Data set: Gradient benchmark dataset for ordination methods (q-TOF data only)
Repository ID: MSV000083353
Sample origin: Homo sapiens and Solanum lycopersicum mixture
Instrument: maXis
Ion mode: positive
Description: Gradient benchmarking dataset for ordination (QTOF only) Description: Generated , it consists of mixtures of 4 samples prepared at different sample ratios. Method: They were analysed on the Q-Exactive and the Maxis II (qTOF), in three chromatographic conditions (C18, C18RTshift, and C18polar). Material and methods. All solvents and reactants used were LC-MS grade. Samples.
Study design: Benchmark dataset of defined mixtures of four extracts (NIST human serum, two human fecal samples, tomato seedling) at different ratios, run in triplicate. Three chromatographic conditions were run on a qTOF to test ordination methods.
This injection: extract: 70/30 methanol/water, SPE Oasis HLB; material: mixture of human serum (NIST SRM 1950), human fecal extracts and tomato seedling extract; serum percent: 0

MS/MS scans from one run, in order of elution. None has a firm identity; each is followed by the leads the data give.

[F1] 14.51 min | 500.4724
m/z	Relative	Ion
95.0872	8.9
97.0474	3.7
97.1012	4.0	C7H13+
109.1010	4.3	C8H13+
123.1153	5.7
185.1281	4.1
198.2196	23.6
199.2180	3.9
210.2218	100.0	C14H28N+
211.2260	16.7
228.2334	71.2	C14H30NO+
229.2341	9.0
246.2376	5.4
254.2429	4.4
272.2529	19.7
464.4492	9.9	C30H58NO2+ loss of 2 H2O
482.4557	43.4	C30H60NO3+ loss of H2O
483.4554	18.3
Which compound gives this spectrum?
Probably Cer 30:0;O3, C30H61NO4, as [M+H]+. Confidence 0.81.

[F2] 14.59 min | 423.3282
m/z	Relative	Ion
81.0713	9.6
91.0550	5.6	C7H7+
121.0978	10.6
135.1128	7.5
137.0992	6.4
149.0975	13.3
164.0848	5.9
165.0917	100.0	C10H13O2+
166.0954	7.7
189.1266	14.3
189.1692	7.2
205.1222	21.7	C13H17O2+
217.1192	8.1
219.1361	7.2
220.1400	10.7
232.1435	6.5
321.2925	6.0
330.2749	5.9
Best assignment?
Composition C29H43O2+; not identified further. Confidence 0.92.
Candidates, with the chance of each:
Vatiquinone, CC(C)=CCCC(C)=CCCC(C)=CCCC(C)(O)CCC1=C(C)C(=O)C(C)=C(C)C1=O as [M+H-H2O]+: 0.27
CC(C)=CCCC(C)=CC=CC(C)=CCCC1(C)CCc2c(C)c(O)c(C)c(C)c2O1 as [M+H]+: 0.13
other: 0.60

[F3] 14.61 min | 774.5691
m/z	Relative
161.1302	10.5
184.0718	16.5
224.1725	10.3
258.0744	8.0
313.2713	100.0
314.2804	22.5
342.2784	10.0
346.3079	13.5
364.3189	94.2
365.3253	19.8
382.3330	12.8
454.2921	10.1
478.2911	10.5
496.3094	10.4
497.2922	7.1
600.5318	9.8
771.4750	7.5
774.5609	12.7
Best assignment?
Best ion formula, uncertain: C42H81NO9P+. This scan alone may not settle the call.

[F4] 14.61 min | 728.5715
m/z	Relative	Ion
95.0880	12.0
133.1002	6.6
135.1139	7.6
259.2479	13.3
264.2679	24.2	C18H34N+
272.2595	24.8	C16H34NO2+
276.2687	100.0	C19H34N+
277.2720	25.1
294.2767	7.7
368.3103	21.4
449.2042	6.4
530.4871	12.4	C39H62+•
531.4866	9.2
599.4984	9.3
600.4974	11.6	C38H66NO4+
617.4503	10.5
667.4919	7.7
710.5512	7.6
Best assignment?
Probably HexCer 35:2;O3, C41H77NO9, as [M+H]+. Confidence 0.76.

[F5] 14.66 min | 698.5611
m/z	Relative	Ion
183.0439	5.5	C12H7O2+
184.0725	8.0
250.2555	8.6
262.2523	100.0	C18H32N+
263.2526	21.7
264.2659	5.5
280.2634	16.9	C18H34NO+
301.2135	5.4
313.2767	5.9
319.2250	5.9
335.2582	6.1	C21H35O3+
401.2646	38.2
402.2726	5.8
518.4905	9.7
571.4713	5.9	C37H63O4+
573.4811	12.9
695.5194	12.4
696.5213	14.0
Best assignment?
Likely formula C40H75NO8 ([M+H]+, ion C40H76NO8+). Class: Sphingolipids. This scan alone may not settle the call. Confidence 0.82.

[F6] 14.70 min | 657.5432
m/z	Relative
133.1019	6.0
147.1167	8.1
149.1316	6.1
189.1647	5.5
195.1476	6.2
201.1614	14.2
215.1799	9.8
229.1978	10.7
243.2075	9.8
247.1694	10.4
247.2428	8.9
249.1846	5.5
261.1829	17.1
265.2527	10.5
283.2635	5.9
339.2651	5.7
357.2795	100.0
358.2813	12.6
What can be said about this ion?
Small ions: 147.1167 C11H15+, 133.1019 C10H13+.

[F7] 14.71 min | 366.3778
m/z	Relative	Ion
100.0764	11.3	C5H10NO+
102.0903	7.6
107.0856	6.0	C8H11+
194.0275	7.3
284.2960	100.0	C18H38NO+ loss of C6H10
285.2976	33.0
286.3036	5.7
293.1762	5.5
303.2442	6.8
323.1552	6.1
364.2896	5.9
366.3741	16.5	C24H48NO+ (precursor)
Annotation?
Tentatively N-cyclohexyloctadecanamide, CCCCCCCCCCCCCCCCCC(=O)NC1CCCCC1 or a related isomer (C24H47NO, [M+H]+). Confidence 0.51.
Candidates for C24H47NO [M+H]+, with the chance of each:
N-cyclohexyloctadecanamide, CCCCCCCCCCCCCCCCCC(=O)NC1CCCCC1: 0.51
other: 0.49

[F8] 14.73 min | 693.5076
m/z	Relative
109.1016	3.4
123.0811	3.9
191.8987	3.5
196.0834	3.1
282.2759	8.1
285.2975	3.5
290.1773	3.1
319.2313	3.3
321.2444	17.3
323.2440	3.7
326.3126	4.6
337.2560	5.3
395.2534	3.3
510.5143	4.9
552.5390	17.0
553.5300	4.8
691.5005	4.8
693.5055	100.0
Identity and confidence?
Composition C42H70NaO6+; not identified further. Another ion of the same compound would help confirm this.

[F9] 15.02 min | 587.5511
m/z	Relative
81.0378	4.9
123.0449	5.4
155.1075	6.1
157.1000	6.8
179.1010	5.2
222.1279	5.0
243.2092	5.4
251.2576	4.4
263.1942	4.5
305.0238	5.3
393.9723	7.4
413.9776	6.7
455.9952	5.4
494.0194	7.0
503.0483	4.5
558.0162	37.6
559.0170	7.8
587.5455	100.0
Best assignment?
Composition C36H72N2NaO2+; not identified further. Another ion of the same compound would help confirm this.

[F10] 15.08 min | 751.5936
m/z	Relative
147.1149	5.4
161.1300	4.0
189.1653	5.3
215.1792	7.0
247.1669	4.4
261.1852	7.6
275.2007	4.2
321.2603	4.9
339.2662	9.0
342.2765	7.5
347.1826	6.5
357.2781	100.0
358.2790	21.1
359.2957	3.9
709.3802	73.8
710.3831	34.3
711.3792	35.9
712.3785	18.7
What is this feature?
Best ion formula, uncertain: C48H79O6+. This scan alone may not settle the call. Some main peaks are unassigned, so the spectrum may be mixed.

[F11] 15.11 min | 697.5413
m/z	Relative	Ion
149.1355	4.6
158.0819	5.8
183.0415	6.4	C10H8NaO2+
215.1741	5.0
219.2081	4.3
229.1564	6.8	C14H22NaO+
243.1704	5.8
264.2700	4.6
321.2507	9.9
323.2546	16.7	C18H36NaO3+
324.2577	6.6
339.2696	15.8	C24H35O+
397.2718	4.8	C24H38NaO3+
401.2645	7.7	C23H38NaO4+
414.3000	21.3
415.3021	7.8
573.4861	10.7
697.5366	100.0	C42H74NaO6+ (precursor)
What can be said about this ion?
Likely formula C42H74O6 ([M+Na]+, ion C42H74NaO6+). Class: Steroids and steroid derivatives. Another ion of the same compound would help confirm this. Confidence 0.83.

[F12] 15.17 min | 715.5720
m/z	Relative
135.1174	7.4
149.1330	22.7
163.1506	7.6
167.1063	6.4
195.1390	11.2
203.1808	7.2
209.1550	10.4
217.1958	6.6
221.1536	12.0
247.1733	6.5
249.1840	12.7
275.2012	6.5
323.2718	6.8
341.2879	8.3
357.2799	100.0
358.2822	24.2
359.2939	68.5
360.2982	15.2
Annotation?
Small ions: 149.1330 C11H17+, 135.1174 C10H15+.

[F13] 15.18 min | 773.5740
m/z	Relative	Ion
98.9177	1.8
117.0916	2.9	C6H13O2+
135.1181	2.9
184.0733	1.8	C9H12O4+•
197.0729	1.9
233.1755	2.5	C12H25O4+
291.2262	2.0
357.2773	5.1	C22H38NaO2+
358.2858	4.5
359.2836	2.7
404.1837	1.8
415.2812	16.1	C24H40NaO4+
416.2921	2.7
433.2916	4.4	C24H42NaO5+
607.4016	2.6
730.4718	1.9
771.5654	2.5
773.5676	100.0	C48H78NaO6+ (precursor)
What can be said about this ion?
Best ion formula, uncertain: C48H78NaO6+. Another ion of the same compound would help confirm this. Confidence 0.73.

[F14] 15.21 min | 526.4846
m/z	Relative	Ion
109.1010	1.2
167.0724	1.1
190.9061	1.7
199.0346	1.6
219.2152	1.8
224.2379	33.0	C15H30N+
225.2417	7.1
236.2379	100.0	C16H30N+
237.2398	17.3
252.2709	1.2
254.2103	1.3
254.2483	14.7	C16H32NO+
255.2502	4.4
272.2599	1.6
444.4765	1.1
478.4608	1.3
490.4597	1.3
508.4797	1.3
Which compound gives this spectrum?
Best ion formula, uncertain: C32H64NO4+. Confidence 0.82.

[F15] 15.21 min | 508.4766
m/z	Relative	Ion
81.0713	2.7
181.0835	4.5
191.0675	2.9
224.2365	35.7	C15H30N+
225.1073	2.5
225.2388	5.2
227.0831	3.3
236.2368	100.0	C16H30N+
237.2430	21.4
249.0805	2.6
254.2503	15.3
261.1563	2.6
262.2625	5.3
263.1527	3.1
337.1686	2.8
417.1624	2.5
Annotation?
Best ion formula, uncertain: C32H62NO3+. Another ion of the same compound would help confirm this. Confidence 0.78.

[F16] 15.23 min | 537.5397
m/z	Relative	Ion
281.2963	12.7	C18H37N2+
282.2795	100.0	C18H36NO+
283.2831	18.4
284.2881	2.3
299.3064	11.9	C18H39N2O+
300.3092	3.3
Identity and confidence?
Tentatively N-[2-(hexadecanoylamino)ethyl]hexadecanamide, CCCCCCCCCCCCCCCC(=O)NCCNC(=O)CCCCCCCCCCCCCCC or a related isomer (C34H68N2O2, [M+H]+). Class: Fatty Acyls. Confidence 0.51.
Candidates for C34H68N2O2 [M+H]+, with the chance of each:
N-[2-(hexadecanoylamino)ethyl]hexadecanamide, CCCCCCCCCCCCCCCC(=O)NCCNC(=O)CCCCCCCCCCCCCCC: 0.50
other: 0.50

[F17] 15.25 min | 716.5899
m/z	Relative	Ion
135.1192	7.1
149.1319	10.8	C11H17+
158.0800	6.8
163.1505	7.9
177.1629	6.6
189.1630	7.2	C14H21+
203.1801	6.4	C15H23+
213.1631	5.6	C16H21+
226.1446	6.7	C12H20NO3+
252.1652	5.9
265.2504	6.6
323.2744	49.6	C24H35+
324.2753	11.7
341.2829	64.4	C24H37O+
342.2850	15.3
416.3159	100.0	C26H42NO3+
417.3204	24.0
538.5222	14.3	C34H68NO3+
Annotation?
Likely formula C44H77NO6 ([M+H]+, ion C44H78NO6+). Class: Steroids and steroid derivatives. Confidence 0.86.
Candidates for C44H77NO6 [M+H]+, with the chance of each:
CCCCCCC(O)CCCCCCCCCCC(=O)OC1CCC2(C)C(CCC3C2CCC2(C)C(C(C)CCC(=O)NCC(=O)O)CCC32)C1 (in silico): 0.17
other: 0.83

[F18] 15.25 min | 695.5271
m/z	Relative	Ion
134.9802	1.8
167.0674	1.4
213.1610	1.5
252.2674	1.8
264.2679	1.8
320.2302	2.2
321.2408	46.9	C18H34NaO3+
322.2456	3.8
397.2821	1.7
414.2987	2.5
415.2561	1.7
415.3223	1.4
559.5150	1.7
571.4886	1.5
573.4894	1.9	C37H65O4+
692.4313	1.8
693.5920	1.7
695.5208	100.0	C42H72NaO6+ (precursor)
What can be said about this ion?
Tentatively CCCCCCCCC=CCCCCCCCC(=O)OC1CCC2(C)C(C1)CC(O)C1C2CC(O)C2(C)C(C(C)CCC(=O)O)CCC12 or a related isomer (C42H72O6, [M+Na]+). Another ion of the same compound would help confirm this. Confidence 0.55.

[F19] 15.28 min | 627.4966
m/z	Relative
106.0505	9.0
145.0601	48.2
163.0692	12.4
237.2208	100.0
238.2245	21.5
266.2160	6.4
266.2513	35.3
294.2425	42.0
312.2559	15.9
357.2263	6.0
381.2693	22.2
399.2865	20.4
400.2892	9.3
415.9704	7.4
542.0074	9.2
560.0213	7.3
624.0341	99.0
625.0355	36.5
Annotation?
Best ion formula, uncertain: C35H67N2O7+.

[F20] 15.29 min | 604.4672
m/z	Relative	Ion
124.0024	20.2
239.1964	14.6
252.2734	21.5
253.2157	43.9	C16H29O2+
254.2197	8.2
256.2241	10.3
267.1167	8.6
270.2443	7.2	C16H32NO2+
320.2278	10.2
334.2413	100.0	C17H36NO3S+
335.2472	25.9
348.2559	27.0	C18H38NO3S+
349.2576	8.0
352.2480	18.3
353.2532	7.8
543.4447	7.8	C32H63O4S+ loss of CH3NO2
586.4524	45.6	C33H64NO5S+ loss of H2O
587.4506	16.4
Identity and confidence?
Likely formula C33H65NO6S ([M+H]+, ion C33H66NO6S+). Class: Fatty Acyls. This scan alone may not settle the call. Confidence 0.79.

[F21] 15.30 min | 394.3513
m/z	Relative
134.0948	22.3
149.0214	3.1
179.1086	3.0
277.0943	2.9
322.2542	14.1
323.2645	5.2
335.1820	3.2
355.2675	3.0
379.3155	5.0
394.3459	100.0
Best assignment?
Composition C28H44N+; not identified further. This scan alone may not settle the call.

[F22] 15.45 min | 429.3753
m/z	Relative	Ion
109.0999	4.9
137.0988	4.4
149.0934	14.1
151.0735	6.6
163.1145	19.6
164.1186	4.4
165.0909	100.0	C10H13O2+
166.0972	14.5
175.1143	6.8
177.0904	25.7	C11H13O2+
177.1268	10.2	C12H17O+
187.1093	7.3
189.1167	4.5
191.1059	26.5	C12H15O2+
205.1229	29.0	C13H17O2+
215.1409	11.1
219.1360	7.8
429.3727	5.9	C29H49O2+ (precursor)
What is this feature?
Composition C29H49O2+; not identified further. Class: Prenol lipids. This scan alone may not settle the call. Confidence 0.94.
Candidates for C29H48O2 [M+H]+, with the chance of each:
C=C(C)CCCC(C)CCCC(C)CCCC1(C)CCc2c(C)c(O)c(C)c(C)c2O1: 0.30
C=C(C)C(CCC(C)CCCC(C)C)CCC1(C)CCc2c(C)c(O)c(C)c(C)c2O1: 0.03
other: 0.67

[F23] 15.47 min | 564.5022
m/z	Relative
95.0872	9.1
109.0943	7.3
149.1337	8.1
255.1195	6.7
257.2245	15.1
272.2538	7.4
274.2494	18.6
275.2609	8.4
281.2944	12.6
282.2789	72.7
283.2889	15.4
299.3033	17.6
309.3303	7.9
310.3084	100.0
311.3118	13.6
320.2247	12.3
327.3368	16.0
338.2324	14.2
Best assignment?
Best ion formula, uncertain: C35H66NO4+. This scan alone may not settle the call.

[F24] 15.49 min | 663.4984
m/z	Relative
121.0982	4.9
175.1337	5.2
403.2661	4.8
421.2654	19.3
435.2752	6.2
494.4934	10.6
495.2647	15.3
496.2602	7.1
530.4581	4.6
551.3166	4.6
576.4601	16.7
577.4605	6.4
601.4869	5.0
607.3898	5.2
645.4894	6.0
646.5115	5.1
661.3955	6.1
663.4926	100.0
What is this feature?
Best ion formula, uncertain: C36H68N2NaO7+. This scan alone may not settle the call.

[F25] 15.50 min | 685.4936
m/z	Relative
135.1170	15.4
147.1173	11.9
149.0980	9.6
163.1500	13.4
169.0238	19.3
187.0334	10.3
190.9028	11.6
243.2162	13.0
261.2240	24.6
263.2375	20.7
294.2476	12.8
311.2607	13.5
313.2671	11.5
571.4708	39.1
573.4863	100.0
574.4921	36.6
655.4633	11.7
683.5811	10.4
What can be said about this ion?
Small ions: 169.0238 C6H5N2O4+, 147.1173 C11H15+, 135.1170 C10H15+.
